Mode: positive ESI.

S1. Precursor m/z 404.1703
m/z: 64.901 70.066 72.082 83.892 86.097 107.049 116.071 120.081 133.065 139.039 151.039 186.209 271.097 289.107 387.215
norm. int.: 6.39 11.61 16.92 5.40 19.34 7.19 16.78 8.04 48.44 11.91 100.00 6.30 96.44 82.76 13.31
label: - [C4H8N+] [C4H10N+] - [C5H12N+] [C7H7O+] [C5H10NO2+] [C8H10N+] [C9H9O+] [C7H7O3+] [C8H7O3+] - [C16H15O4+] [C16H17O5+] -
Annotation: Likely formula C21H25NO7 ([M+H]+, ion C21H26NO7+). Eluted at 3.0 min.

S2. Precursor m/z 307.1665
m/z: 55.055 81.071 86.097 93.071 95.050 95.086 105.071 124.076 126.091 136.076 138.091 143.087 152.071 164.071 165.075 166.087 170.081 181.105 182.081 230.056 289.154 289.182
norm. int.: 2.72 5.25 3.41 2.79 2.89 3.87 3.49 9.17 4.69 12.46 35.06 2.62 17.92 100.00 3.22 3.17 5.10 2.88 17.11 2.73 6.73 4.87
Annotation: The ion is C19H24NaO2+. Another ion of the same compound would help confirm this. Much of the strong signal is not assigned to this ion. Eluted at 3.0 min.

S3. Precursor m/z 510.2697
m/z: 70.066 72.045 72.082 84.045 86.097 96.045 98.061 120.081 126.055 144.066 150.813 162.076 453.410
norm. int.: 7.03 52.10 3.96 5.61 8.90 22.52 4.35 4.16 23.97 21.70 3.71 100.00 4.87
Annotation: Small ions: 162.076 C6H12NO4+, 144.066 C6H10NO3+, 126.055 C6H8NO2+, 96.045 C5H6NO+. No confident formula. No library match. Eluted at 3.1 min.

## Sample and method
Organism: Rattus norvegicus
Mass spectrometer: Q Exactive
Sample: strain: Sprague Dawley; material: feces; latitude and longitude as deposited: 42.06 N, 87.67 W; treatment: prebiotic diet (GOS and polydextrose); extract: methanol-water methanol-water (1:1); method: C18 reverse phase, positive mode, Q Exactive; time: time point 2
Project: ONR Primary - Stool and Plasma
Keywords: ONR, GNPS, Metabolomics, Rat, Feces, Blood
